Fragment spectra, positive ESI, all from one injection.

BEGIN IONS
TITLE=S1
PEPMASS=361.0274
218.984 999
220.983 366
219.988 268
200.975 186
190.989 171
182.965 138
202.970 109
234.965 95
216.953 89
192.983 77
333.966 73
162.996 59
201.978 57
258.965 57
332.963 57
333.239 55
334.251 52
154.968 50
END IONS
Reads as inorganic or metal-containing ion. It comes off at 12 s.

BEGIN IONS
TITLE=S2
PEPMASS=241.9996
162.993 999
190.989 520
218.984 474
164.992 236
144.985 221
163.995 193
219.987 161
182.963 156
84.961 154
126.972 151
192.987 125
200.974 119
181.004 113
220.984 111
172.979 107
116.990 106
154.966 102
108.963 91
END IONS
Reads as inorganic or metal-containing ion. It comes off at 13 s.

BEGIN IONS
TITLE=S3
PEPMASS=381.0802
203.053 999 C6H12NaO6+
205.068 636
254.089 321
136.061 78
200.037 69
381.078 47 C15H18NaO10+ precursor
204.055 42
END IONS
Ion C15H18NaO10+, likely [M+Na]+ of C15H18O10; structure open. A better scan would help confirm this. It comes off at 16 s.

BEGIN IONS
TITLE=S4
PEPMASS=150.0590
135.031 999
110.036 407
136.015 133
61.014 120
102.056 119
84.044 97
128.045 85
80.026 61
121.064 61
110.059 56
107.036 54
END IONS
Composition C5H12NO2S+; not identified further. Some main peaks are unassigned, so the spectrum may be mixed. It comes off at 19 s.

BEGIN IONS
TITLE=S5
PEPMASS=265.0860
136.062 999
132.103 689 C6H14NO2+
86.098 488 C5H12N+
119.017 331 C4H7O2S+
137.047 231 C7H7NO2+•
150.055 97 C8H8NO2+
84.046 94 C4H6NO+
200.130 57
133.105 49
152.058 43
130.051 41 C5H8NO3+
END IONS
Composition C9H17N2O5S+; not identified further. A better scan would help confirm this. It comes off at 21 s.

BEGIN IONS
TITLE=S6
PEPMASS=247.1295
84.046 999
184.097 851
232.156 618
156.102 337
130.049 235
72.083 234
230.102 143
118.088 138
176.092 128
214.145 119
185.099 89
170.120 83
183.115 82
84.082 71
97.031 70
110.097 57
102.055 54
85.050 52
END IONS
Composition C10H19N2O5+; not identified further. A better scan would help confirm this. Some main peaks are unassigned, so the spectrum may be mixed. It comes off at 27 s.

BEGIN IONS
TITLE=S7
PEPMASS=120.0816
103.055 999 C8H7+
91.056 333 C7H7+
120.081 205 C8H10N+ precursor
105.046 169
118.066 145
104.058 122
102.047 116 C8H6+•
77.041 79
95.051 71
92.058 48
93.070 41 C7H9+
END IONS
Composition C8H10N+; not identified further. A better scan would help confirm this. It comes off at 30 s.

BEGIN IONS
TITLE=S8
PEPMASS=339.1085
147.045 999 C9H7O2+
119.051 206 C8H7O+
148.048 142
91.056 44
END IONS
Tentatively O=C(C=Cc1ccc(O)cc1)OC1CC(O)(C(=O)O)CC(O)C1O or a related isomer (C16H18O8, [M+H]+). A better scan would help confirm this. It comes off at 87 s.
Possible structures for C16H18O8 [M+H]+ (probability): O=C(C=Cc1ccc(O)cc1)OC1CC(O)(C(=O)O)CC(O)C1O 0.29; 4-P-Coumaroylquinic acid, O=C(C=Cc1ccc(O)cc1)OC1C(O)CC(O)(C(=O)O)CC1O 0.09; O=C(C=Cc1ccc(O)cc1)OC(=O)C1(O)CC(O)C(O)C(O)C1 0.03; something else 0.59

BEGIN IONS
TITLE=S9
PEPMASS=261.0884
170.061 999 C11H8NO+
188.071 342 C11H10NO2+
142.066 270 C10H8N+
189.074 70
171.065 65
115.055 61 C9H7+
145.076 56 C9H9N2+
END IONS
[M+H]+ of C13H12N2O4; best candidate, uncertain: O=C(O)C1Cc2c([nH]c3ccccc23)C(C(=O)O)N1. It comes off at 107 s.
Possible structures for C13H12N2O4 [M+H]+ (probability): O=C(O)C1Cc2c([nH]c3ccccc23)C(C(=O)O)N1 0.59; something else 0.41

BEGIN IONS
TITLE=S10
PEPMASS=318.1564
144.045 999 C9H6NO+
175.119 192 C6H15N4O2+
318.155 127 C15H20N5O3+ precursor
145.048 95
116.072 59 C5H10NO2+
158.092 52 C6H12N3O2+
176.121 52
END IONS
[M+H]+ of C15H19N5O3; best candidate, uncertain: N-(1H-indolyl-3-carbonyl)-arginine (2), N=C(N)NCCCC(NC(=O)c1c[nH]c2ccccc12)C(=O)O. It comes off at 130 s.
Possible structures for C15H19N5O3 [M+H]+ (probability): N-(1H-indolyl-3-carbonyl)-arginine (2), N=C(N)NCCCC(NC(=O)c1c[nH]c2ccccc12)C(=O)O 0.55; something else 0.45

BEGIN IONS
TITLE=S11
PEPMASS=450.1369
116.054 999 C5H10NS+
127.021 388 C6H7OS+
99.027 315 C5H7S+
231.082 252
280.055 154
214.055 141 C9H12NO3S+
130.051 135 C5H8NO3+
182.062 101
409.096 99
128.022 73
273.092 64 C11H17N2O4S+
233.064 61 C13H13O2S+
112.039 60
263.027 60 C6H15O7S2+
87.027 57 C4H7S+
347.113 55
84.044 55 C4H6NO+
170.082 54 C8H12NO3+
END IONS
Tentatively CC=CSCC(NC(=O)CCC(N)C(=O)O)C(=O)NC(CS(=O)C=CC)C(=O)O or a related isomer (C17H27N3O7S2, [M+H]+). It comes off at 161 s.

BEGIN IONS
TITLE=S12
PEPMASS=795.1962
795.196 999 C33H40NaO21+ precursor
347.095 712 C12H20NaO10+
633.143 393 C27H30NaO16+
287.057 140 C15H11O6+
634.147 112
348.099 108
381.073 69
449.111 63 C21H21O11+
363.062 56
649.108 56
145.050 51 C6H9O4+
288.061 36
127.039 36 C6H7O3+
635.146 35
471.091 31 C21H20NaO11+
349.103 30
END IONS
Tentatively O=c1c(OC2OC(CO)C(O)C(O)C2O)c(-c2ccc(O)cc2)oc2cc(OC3OC(CO)C(O)C(O)C3OC3OC(CO)C(O)C(O)C3O)cc(O)c12 or a related isomer (C33H40O21, [M+Na]+). It comes off at 174 s.
Possible structures for C33H40O21 [M+Na]+ (probability): Kaempferol 3-sophoroside-7-glucoside, O=c1c(OC2OC(CO)C(O)C(O)C2OC2OC(CO)C(O)C(O)C2O)c(-c2ccc(O)cc2)oc2cc(OC3OC(CO)C(O)C(O)C3O)cc(O)c12 0.07; O=c1c(OC2OC(CO)C(O)C(O)C2O)c(-c2ccc(O)cc2)oc2cc(OC3OC(CO)C(O)C(O)C3OC3OC(CO)C(O)C(O)C3O)cc(O)c12 0.05; something else 0.88

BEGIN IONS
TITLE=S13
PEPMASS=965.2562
193.050 999 C10H9O4+
355.103 583 C16H19O9+
287.056 459 C15H11O6+
337.093 231 C16H17O8+
449.108 221 C21H21O11+
194.054 107
356.106 101
288.059 72
450.112 50
127.040 45 C6H7O3+
338.096 42
END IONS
Tentatively COc1cc(C=CC(=O)OC2C(OC3C(Oc4c(-c5ccc(O)cc5)oc5cc(OC6OC(CO)C(O)C(O)C6O)cc(O)c5c4=O)OC(CO)C(O)C3O)OC(CO)C(O)C2O)cc(O)c1O or a related isomer (C43H48O25, [M+H]+). It comes off at 184 s.
Possible structures for C43H48O25 [M+H]+ (probability): COc1cc(C=CC(=O)OC2C(OC3C(Oc4c(-c5ccc(O)cc5)oc5cc(OC6OC(CO)C(O)C(O)C6O)cc(O)c5c4=O)OC(CO)C(O)C3O)OC(CO)C(O)C2O)cc(O)c1O 0.15; something else 0.85

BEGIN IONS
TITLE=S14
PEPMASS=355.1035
177.056 999 C10H9O3+
145.029 553 C9H5O2+
147.046 149
193.050 120 C10H9O4+
133.028 102
129.103 82
149.059 70
117.031 62
161.023 57 C9H5O3+
178.057 54
146.030 52
END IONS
Tentatively Scopolin, COc1cc2ccc(=O)oc2cc1OC1OC(CO)C(O)C(O)C1O or a related isomer (C16H18O9, [M+H]+). Class: Coumarins and derivatives. A better scan would help confirm this. It comes off at 186 s.
Possible structures for C16H18O9 [M+H]+ (probability): Scopolin, COc1cc2ccc(=O)oc2cc1OC1OC(CO)C(O)C(O)C1O 0.08; Magnolioside, COc1cc2oc(=O)ccc2cc1OC1OC(CO)C(O)C(O)C1O 0.04; COc1cc2ccc(OC3OC(CO)C(O)C(O)C3O)cc2oc1=O 0.04; COc1c(OC2OC(CO)C(O)C(O)C2O)ccc2ccc(=O)oc12 0.03; something else 0.81

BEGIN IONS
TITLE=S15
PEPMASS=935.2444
163.040 999 C9H7O3+
287.056 537 C15H11O6+
325.092 482 C15H17O8+
307.082 193 C15H15O7+
449.108 176 C21H21O11+
164.043 88
288.059 85
326.097 72
127.040 57 C6H7O3+
450.112 50
END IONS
Tentatively O=C(C=Cc1ccc(O)c(O)c1)OC1C(OC2C(Oc3c(-c4ccc(O)cc4)oc4cc(OC5OC(CO)C(O)C(O)C5O)cc(O)c4c3=O)OC(CO)C(O)C2O)OC(CO)C(O)C1O or a related isomer (C42H46O24, [M+H]+). It comes off at 188 s.
Possible structures for C42H46O24 [M+H]+ (probability): O=C(C=Cc1ccc(O)c(O)c1)OC1C(OC2C(Oc3c(-c4ccc(O)cc4)oc4cc(OC5OC(CO)C(O)C(O)C5O)cc(O)c4c3=O)OC(CO)C(O)C2O)OC(CO)C(O)C1O 0.34; O=C(C=Cc1ccc(O)c(O)c1)OC1C(O)C(CO)OC(OC2C(Oc3c(-c4ccc(O)cc4)oc4cc(OC5OC(CO)C(O)C(O)C5O)cc(O)c4c3=O)OC(CO)C(O)C2O)C1O 0.06; O=C(C=Cc1ccc(O)c(O)c1)OCC1OC(OC2C(Oc3c(-c4ccc(O)cc4)oc4cc(OC5OC(CO)C(O)C(O)C5O)cc(O)c4c3=O)OC(CO)C(O)C2O)C(O)C(O)C1O 0.06; O=C(C=Cc1ccc(O)c(O)c1)OCC1OC(Oc2c(-c3ccc(O)cc3)oc3cc(OC4OC(CO)C(O)C(O)C4O)cc(O)c3c2=O)C(OC2OC(CO)C(O)C(O)C2O)C(O)C1O 0.06; something else 0.48

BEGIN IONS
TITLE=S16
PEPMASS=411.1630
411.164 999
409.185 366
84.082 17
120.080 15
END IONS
Best ion formula, uncertain: C18H28NaO9+. A better scan would help confirm this. It comes off at 189 s.

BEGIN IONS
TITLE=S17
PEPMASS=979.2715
207.066 999 C11H11O4+
369.119 601 C17H21O9+
287.056 438 C15H11O6+
351.109 287 C17H19O8+
449.109 213 C21H21O11+
208.070 133
370.123 111
288.059 70
450.113 53
352.112 50
END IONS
Tentatively COc1cc(C=CC(=O)OC2C(OC3C(Oc4c(-c5ccc(O)cc5)oc5cc(OC6OC(CO)C(O)C(O)C6O)cc(O)c5c4=O)OC(CO)C(O)C3O)OC(CO)C(O)C2O)cc(OC)c1O or a related isomer (C44H50O25, [M+H]+). Class: Flavonoids. It comes off at 197 s.
Possible structures for C44H50O25 [M+H]+ (probability): COc1cc(C=CC(=O)OC2C(OC3C(Oc4c(-c5ccc(O)cc5)oc5cc(OC6OC(CO)C(O)C(O)C6O)cc(O)c5c4=O)OC(CO)C(O)C3O)OC(CO)C(O)C2O)cc(OC)c1O 0.11; COc1cc(C=CC(=O)OC2C(Oc3c(-c4ccc(O)cc4)oc4cc(OC5OC(CO)C(O)C(O)C5OC5OC(CO)C(O)C(O)C5O)cc(O)c4c3=O)OC(CO)C(O)C2O)cc(OC)c1O 0.10; COc1cc(C=CC(=O)OCC2OC(OC3C(Oc4c(-c5ccc(O)cc5)oc5cc(OC6OC(CO)C(O)C(O)C6O)cc(O)c5c4=O)OC(CO)C(O)C3O)C(O)C(O)C2O)cc(OC)c1O 0.04; something else 0.75

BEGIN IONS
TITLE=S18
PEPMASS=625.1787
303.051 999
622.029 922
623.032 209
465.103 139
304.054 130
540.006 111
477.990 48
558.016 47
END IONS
Composition C28H33O16+; not identified further. It comes off at 209 s.

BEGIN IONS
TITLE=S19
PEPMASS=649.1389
649.137 999 C27H30NaO17+ precursor
487.085 821 C21H20NaO12+
488.088 168
325.032 109 C15H10NaO7+
156.077 108
303.053 104
185.045 87 C8H9O5+
270.120 74
203.066 74
433.182 74
324.024 59
395.028 58
157.062 49 C9H10NaO+
521.060 46 C22H17O15+
175.073 42
489.094 41
503.050 39
129.104 38
END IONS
Tentatively q-Gal-glu, O=c1c(OC2OC(CO)C(O)C(O)C2O)c(-c2ccc(O)c(O)c2)oc2cc(OC3OC(CO)C(O)C(O)C3O)cc(O)c12 or a related isomer (C27H30O17, [M+Na]+). It comes off at 210 s.

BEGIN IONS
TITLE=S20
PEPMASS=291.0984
159.092 999 C10H11N2+
130.066 719 C9H8N+
185.072 530 C11H9N2O+
170.060 383
188.072 301 C11H10NO2+
132.081 287 C9H10N+
146.062 233
227.085 178
142.066 145 C10H8N+
160.093 139
201.103 139 C12H13N2O+
118.066 135 C8H8N+
200.070 130
144.080 120
184.076 100 C12H10NO+
171.061 98
131.070 90
157.079 82
END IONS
[M+H]+ of C14H14N2O5; best candidate, uncertain: Malonyltryptophan, O=C(O)CC(=O)NC(Cc1c[nH]c2ccccc12)C(=O)O. It comes off at 213 s.
Possible structures for C14H14N2O5 [M+H]+ (probability): Malonyltryptophan, O=C(O)CC(=O)NC(Cc1c[nH]c2ccccc12)C(=O)O 0.66; something else 0.34

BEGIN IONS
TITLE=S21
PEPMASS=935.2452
287.056 999 C15H11O6+
449.108 350 C21H21O11+
163.040 296 C9H7O3+
288.058 165
450.107 116
181.052 48
END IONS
Tentatively O=C(C=Cc1ccc(O)c(O)c1)OC1C(OC2C(Oc3c(-c4ccc(O)cc4)oc4cc(OC5OC(CO)C(O)C(O)C5O)cc(O)c4c3=O)OC(CO)C(O)C2O)OC(CO)C(O)C1O or a related isomer (C42H46O24, [M+H]+). It comes off at 220 s.
Possible structures for C42H46O24 [M+H]+ (probability): O=C(C=Cc1ccc(O)c(O)c1)OC1C(OC2C(Oc3c(-c4ccc(O)cc4)oc4cc(OC5OC(CO)C(O)C(O)C5O)cc(O)c4c3=O)OC(CO)C(O)C2O)OC(CO)C(O)C1O 0.19; O=C(C=Cc1ccc(O)c(O)c1)OC1C(O)C(CO)OC(OC2C(Oc3c(-c4ccc(O)cc4)oc4cc(OC5OC(CO)C(O)C(O)C5O)cc(O)c4c3=O)OC(CO)C(O)C2O)C1O 0.06; O=C(C=Cc1ccc(O)c(O)c1)OCC1OC(OC2C(Oc3c(-c4ccc(O)cc4)oc4cc(OC5OC(CO)C(O)C(O)C5O)cc(O)c4c3=O)OC(CO)C(O)C2O)C(O)C(O)C1O 0.06; O=C(C=Cc1ccc(O)c(O)c1)OCC1OC(Oc2c(-c3ccc(O)cc3)oc3cc(OC4OC(CO)C(O)C(O)C4O)cc(O)c3c2=O)C(OC2OC(CO)C(O)C(O)C2O)C(O)C1O 0.06; something else 0.63

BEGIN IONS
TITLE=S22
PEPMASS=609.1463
271.061 999 C15H11O5+
272.065 159
303.050 127 C15H11O7+
287.056 104 C15H11O6+
592.388 76
END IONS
Best ion formula, uncertain: C27H29O16+. A better scan would help confirm this. It comes off at 225 s.

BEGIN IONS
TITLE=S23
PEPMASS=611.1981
303.087 999 C16H15O6+
304.090 169
153.019 124 C7H5O4+
301.072 82 C16H13O6+
177.056 75 C10H9O3+
195.030 53 C9H7O5+
263.056 51 C13H11O6+
85.030 50
END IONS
Tentatively Hesperidin, COc1ccc(C2CC(=O)c3c(O)cc(OC4OC(COC5OC(C)C(O)C(O)C5O)C(O)C(O)C4O)cc3O2)cc1O or a related isomer (C28H34O15, [M+H]+). It comes off at 243 s.
Possible structures for C28H34O15 [M+H]+ (probability): Hesperidin, COc1ccc(C2CC(=O)c3c(O)cc(OC4OC(COC5OC(C)C(O)C(O)C5O)C(O)C(O)C4O)cc3O2)cc1O 0.52; Neohesperidin, COc1ccc(C2CC(=O)c3c(O)cc(OC4OC(CO)C(O)C(O)C4OC4OC(C)C(O)C(O)C4O)cc3O2)cc1O 0.15; something else 0.33

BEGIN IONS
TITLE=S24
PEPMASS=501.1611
177.055 999 C10H9O3+
145.029 199 C9H5O2+
178.058 128
195.065 45 C10H11O4+
END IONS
Ion C22H29O13+, likely [M+H-H2O]+ of C22H30O14; structure open. It comes off at 254 s.
Possible structures for C22H30O14 [M+H-H2O]+ (probability): Sibiricose A5, COc1cc(C=CC(=O)OC2C(O)C(CO)OC2(CO)OC2OC(CO)C(O)C(O)C2O)ccc1O 0.08; Arillatose B, COc1cc(C=CC(=O)OCC2OC(OC3(CO)OC(CO)C(O)C3O)C(O)C(O)C2O)ccc1O 0.06; something else 0.86

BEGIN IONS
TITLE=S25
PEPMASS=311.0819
156.077 999 C6H10N3O2+ (*Nc1cc(OC)nc(OC)n1)
108.045 391 C6H6NO+
156.012 377 C6H6NO2S+ (*S(=O)(=O)c1ccc(N)cc1)
311.082 153 C12H15N4O4S+ precursor
245.104 125 C12H13N4O2+
155.069 110 C6H9N3O2+•
154.062 106 C6H8N3O2+ (*Nc1cc(OC)nc(OC)n1)
173.060 89
92.050 74 C6H6N+ (*c1ccc(N)cc1)
218.024 71 C6H8N3O4S+ (*S(=O)(=O)Nc1cc(OC)nc(OC)n1)
157.081 64
230.080 43
141.055 41 C7H9O3+
END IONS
[M+H]+ of C12H14N4O4S, probably Sulfadimethoxine, COc1cc(NS(=O)(=O)c2ccc(N)cc2)nc(OC)n1. Class: Benzene and substituted derivatives. It comes off at 261 s.
Possible structures for C12H14N4O4S [M+H]+ (probability): Sulfadimethoxine, COc1cc(NS(=O)(=O)c2ccc(N)cc2)nc(OC)n1 0.79; sulphamoprine, COc1cc(OC)nc(NS(=O)(=O)c2ccc(N)cc2)n1 0.09; Sulfadoxine, COc1ncnc(NS(=O)(=O)c2ccc(N)cc2)c1OC 0.05; something else 0.07

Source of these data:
Source given for the study: food metagenome
Acquired on: maXis
Study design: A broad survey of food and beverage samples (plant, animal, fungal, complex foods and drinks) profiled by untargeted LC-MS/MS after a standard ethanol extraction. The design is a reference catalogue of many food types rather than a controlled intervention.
Material: Mushrooms_cooked_from_fresh_NS_as_to_fat_added_in_cooking
Extract: ethanol-water (19:1)
Food category: food_source_plant
Method: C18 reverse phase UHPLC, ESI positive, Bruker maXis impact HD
Setting: solid material, frozen
Project: GFOP - Food - Beverage - Data set 1
